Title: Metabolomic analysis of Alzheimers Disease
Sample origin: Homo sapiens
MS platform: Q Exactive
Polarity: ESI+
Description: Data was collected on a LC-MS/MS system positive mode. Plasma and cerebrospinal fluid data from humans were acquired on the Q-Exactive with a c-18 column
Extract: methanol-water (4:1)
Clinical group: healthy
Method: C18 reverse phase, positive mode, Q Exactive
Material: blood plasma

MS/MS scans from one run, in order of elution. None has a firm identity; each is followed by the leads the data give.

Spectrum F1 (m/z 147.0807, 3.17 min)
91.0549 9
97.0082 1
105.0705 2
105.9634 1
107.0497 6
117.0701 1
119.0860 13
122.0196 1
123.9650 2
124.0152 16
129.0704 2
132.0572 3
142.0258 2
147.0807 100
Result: Composition C10H11O+; not identified further. Confidence 1.00.
Fragment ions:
- 147.0807 precursor
- 132.0572 C9H8O+•
- 129.0704 C10H9+
- 119.0860 C9H11+
- 117.0701 C9H9+
- 107.0497 C7H7O+
- 105.0705 C8H9+
- 91.0549 C7H7+

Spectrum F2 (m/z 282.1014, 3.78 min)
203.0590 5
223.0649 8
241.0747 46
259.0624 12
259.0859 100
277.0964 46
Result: Likely metal adduct ion. Confidence 0.75.

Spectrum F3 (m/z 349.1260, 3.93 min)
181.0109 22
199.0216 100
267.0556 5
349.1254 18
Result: Best ion formula, uncertain: C16H22NaO7+. Confidence 0.90.
Fragment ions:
- 349.1254 precursor
- 199.0216 C6H8NaO6+
- 181.0109 C6H6NaO5+

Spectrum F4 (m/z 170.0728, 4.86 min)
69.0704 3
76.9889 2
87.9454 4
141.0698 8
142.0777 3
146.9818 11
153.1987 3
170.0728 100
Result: Losses from the precursor: CO to 142.0777. Low-mass fragments fit 141.0698 C11H9+, 69.0704 C5H9+.

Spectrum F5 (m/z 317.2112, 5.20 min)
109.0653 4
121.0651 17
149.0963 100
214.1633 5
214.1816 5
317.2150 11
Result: Ion C20H29O3+, likely [M+H]+ of C20H28O3; structure open. Confidence 0.72.
Ranked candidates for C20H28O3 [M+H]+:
- Cinerin i, CC=CCC1=C(C)C(OC(=O)C2C(C=C(C)C)C2(C)C)CC1=O: 0.29
- CC(C)C1=CC2=CCC3C(C)(C(=O)O)CCCC3(C)C2CC1=O: 0.06
- 12-Hydroxydehydroabietic Acid, CC(C)c1cc2c(cc1O)C1(C)CCCC(C)(C(=O)O)C1CC2: 0.03
- something else: 0.62
Fragment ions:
- 317.2150 precursor
- 149.0963 C10H13O+
- 121.0651 C8H9O+
- 109.0653 C7H9O+
